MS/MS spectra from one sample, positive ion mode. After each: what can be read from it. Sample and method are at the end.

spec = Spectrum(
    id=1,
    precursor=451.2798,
    peaks=[(340.291, 23), (339.288, 100, "C21H39O3+ (loss of CH5O4P)"), (265.247, 5), (187.037, 10), (170.028, 7), (169.025, 97, "C4H10O5P+"), (149.133, 5, "C11H17+"), (135.116, 8, "C10H15+"), (112.999, 47, "CH6O4P+"), (109.101, 6, "C8H13+")]
)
[M+H]+ of C22H43O7P; a weak lead is CCCCCCCCC=CCCCCCCCC(=O)OCC(O)COP(=O)(O)OC or something close to it. Likely class: Glycerophospholipids. It comes off at 598 s.
Ranked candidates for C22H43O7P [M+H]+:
  0.52 CCCCCCCCC=CCCCCCCCC(=O)OCC(O)COP(=O)(O)OC
  0.08 CCCCCCCCC=CCCCCCCCC(=O)OC(CO)COP(=O)(O)OC
  0.40 something else

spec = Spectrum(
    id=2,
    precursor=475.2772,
    peaks=[(475.278, 82, "C22H45NaO7P+ precursor"), (473.262, 49), (342.308, 34), (341.304, 100, "C21H41O3+ (loss of CH4NaO4P)"), (209.018, 29, "C4H11NaO6P+"), (189.089, 32), (169.026, 32), (147.047, 42), (134.982, 48, "CH5NaO4P+"), (109.101, 24, "C8H13+")]
)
Ion formula probably C22H45NaO7P+. It comes off at 616 s.
Ranked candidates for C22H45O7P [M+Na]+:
  0.40 CCCCCCCCCCCCCCCCCC(=O)OCC(O)COP(=O)(O)OC
  0.60 something else

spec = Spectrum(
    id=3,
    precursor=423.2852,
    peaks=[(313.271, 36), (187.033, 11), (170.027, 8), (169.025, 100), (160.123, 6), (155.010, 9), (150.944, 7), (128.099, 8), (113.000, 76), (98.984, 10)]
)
Tentative formulas, best first: C21H44O6P+ (60% of fragment height). It comes off at 637 s.

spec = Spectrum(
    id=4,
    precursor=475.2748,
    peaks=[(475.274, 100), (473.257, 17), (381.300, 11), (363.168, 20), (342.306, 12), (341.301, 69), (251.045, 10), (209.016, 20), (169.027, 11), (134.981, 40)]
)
Composition C22H45NaO7P+; not identified further. This scan alone may not settle the call. It comes off at 653 s.

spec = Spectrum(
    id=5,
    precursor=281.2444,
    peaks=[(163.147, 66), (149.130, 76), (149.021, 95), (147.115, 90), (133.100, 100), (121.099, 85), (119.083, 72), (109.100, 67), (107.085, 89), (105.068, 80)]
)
Composition C18H33O2+; not identified further. This scan alone may not settle the call. Some main peaks are unassigned, so the spectrum may be mixed. It comes off at 659 s.

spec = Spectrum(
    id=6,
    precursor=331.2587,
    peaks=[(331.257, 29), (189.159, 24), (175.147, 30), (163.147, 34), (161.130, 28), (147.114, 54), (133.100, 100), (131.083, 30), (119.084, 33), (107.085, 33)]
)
Small ions: 107.085 C8H11+. It comes off at 665 s.

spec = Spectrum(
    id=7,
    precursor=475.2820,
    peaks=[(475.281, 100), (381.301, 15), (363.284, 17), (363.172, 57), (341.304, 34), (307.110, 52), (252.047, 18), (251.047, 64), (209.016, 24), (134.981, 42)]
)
Ion formula probably C22H45NaO7P+. This scan alone may not settle the call. It comes off at 685 s.

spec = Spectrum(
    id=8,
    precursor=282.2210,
    peaks=[(282.221, 92, "C20H28N+ precursor"), (224.142, 6, "C16H18N+ (loss of C4H10)"), (220.866, 6), (211.134, 23), (210.129, 9, "C15H16N+ (loss of C5H12)"), (170.096, 5, "C12H12N+ (loss of C8H16)"), (151.028, 7), (135.100, 9), (134.097, 100, "C9H12N+ (loss of C11H16)"), (106.067, 5)]
)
[M+H]+ of C20H27N; best candidate, uncertain: DBDPA, CC(C)(C)c1ccc(Nc2ccc(C(C)(C)C)cc2)cc1. Likely class: Benzene and substituted derivatives. It comes off at 685 s.
Ranked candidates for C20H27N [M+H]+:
  0.52 DBDPA, CC(C)(C)c1ccc(Nc2ccc(C(C)(C)C)cc2)cc1
  0.12 N-phenyl-4-(2,4,4-trimethylpentan-2-yl)aniline, CC(C)(C)CC(C)(C)c1ccc(Nc2ccccc2)cc1
  0.36 something else

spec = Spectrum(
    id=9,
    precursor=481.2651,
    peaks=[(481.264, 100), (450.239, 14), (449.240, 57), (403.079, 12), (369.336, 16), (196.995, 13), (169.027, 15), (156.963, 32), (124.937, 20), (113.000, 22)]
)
Mass differences fit CH4O to 449.240. It comes off at 692 s.

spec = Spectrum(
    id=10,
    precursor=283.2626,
    peaks=[(177.165, 49), (163.147, 46), (149.131, 66, "C11H17+ (loss of C7H18O2)"), (139.110, 37, "C9H15O+ (loss of C9H20O)"), (135.117, 85, "C10H15+ (loss of C8H20O2)"), (121.101, 73, "C9H13+ (loss of C9H22O2)"), (109.102, 35, "C8H13+ (loss of C10H22O2)"), (107.085, 100, "C8H11+ (loss of C10H24O2)"), (95.086, 49, "C7H11+ (loss of C11H24O2)"), (93.069, 70, "C7H9+ (loss of C11H26O2)")]
)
Ion C18H35O2+, likely [M+H]+ of C18H34O2; structure open. It comes off at 694 s.

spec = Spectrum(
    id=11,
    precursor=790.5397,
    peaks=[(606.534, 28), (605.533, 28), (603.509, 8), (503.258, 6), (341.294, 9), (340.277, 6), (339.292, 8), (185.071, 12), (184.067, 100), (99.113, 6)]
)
Ion formula probably C45H77NO8P+. Some main peaks are unassigned, so the spectrum may be mixed. It comes off at 753 s.

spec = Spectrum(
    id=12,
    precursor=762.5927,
    peaks=[(762.587, 7), (760.487, 27), (588.351, 5), (577.510, 5), (269.181, 6), (185.076, 13), (184.071, 100), (134.063, 5), (124.999, 5, "C2H6O4P+"), (124.084, 6)]
)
Ion formula probably C42H85NO8P+. It comes off at 764 s.

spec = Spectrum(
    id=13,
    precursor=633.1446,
    peaks=[(633.142, 100, "C27H30NaO16+ precursor"), (371.094, 11), (357.061, 29), (355.061, 12, "C13H16NaO10+"), (301.053, 18), (287.014, 12, "C12H8NaO7+"), (285.003, 12), (225.055, 12, "C14H9O3+"), (224.063, 12), (223.064, 18)]
)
Ion formula probably C27H30NaO16+. This scan alone may not settle the call. It comes off at 782 s.

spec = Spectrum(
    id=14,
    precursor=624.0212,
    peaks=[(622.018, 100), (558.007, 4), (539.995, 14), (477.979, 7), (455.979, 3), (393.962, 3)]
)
Reads as inorganic or metal-containing ion. This scan alone may not settle the call. It comes off at 827 s.

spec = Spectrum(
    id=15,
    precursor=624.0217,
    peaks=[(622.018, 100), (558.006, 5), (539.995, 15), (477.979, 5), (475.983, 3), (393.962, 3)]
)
Reads as inorganic or metal-containing ion. This scan alone may not settle the call. It comes off at 829 s.

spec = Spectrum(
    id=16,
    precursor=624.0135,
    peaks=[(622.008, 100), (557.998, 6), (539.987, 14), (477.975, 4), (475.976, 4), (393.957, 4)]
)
Reads as inorganic or metal-containing ion. It comes off at 860 s.

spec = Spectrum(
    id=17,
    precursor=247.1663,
    peaks=[(189.113, 5, "C10H13N4+ (loss of C2H6N2)"), (165.113, 15, "C8H13N4+ (loss of C4H6N2)"), (148.087, 36, "C8H10N3+ (loss of C4H9N3)"), (125.090, 9), (124.087, 100, "C6H10N3+ (loss of C6H9N3)"), (107.061, 10, "C6H7N2+ (loss of C6H12N4)")]
)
Ion formula probably C12H19N6+. It comes off at 975 s.

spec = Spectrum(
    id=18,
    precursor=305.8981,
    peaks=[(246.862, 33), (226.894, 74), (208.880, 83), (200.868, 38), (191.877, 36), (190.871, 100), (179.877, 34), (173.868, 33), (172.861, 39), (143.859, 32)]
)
Reads as inorganic or metal-containing ion. This scan alone may not settle the call. It comes off at 1018 s.

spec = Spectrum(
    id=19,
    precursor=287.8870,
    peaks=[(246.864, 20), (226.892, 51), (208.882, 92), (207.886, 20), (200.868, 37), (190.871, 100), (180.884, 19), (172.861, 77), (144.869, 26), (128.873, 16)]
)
Reads as inorganic or metal-containing ion. This scan alone may not settle the call. It comes off at 1018 s.

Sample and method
Sample origin: Homo sapiens
Instrument: maXis
Preparation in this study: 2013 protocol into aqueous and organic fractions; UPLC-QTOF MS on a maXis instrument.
Method: aqueous extract, maXis
Material: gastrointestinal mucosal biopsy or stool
Dataset: Human dataset
MassIVE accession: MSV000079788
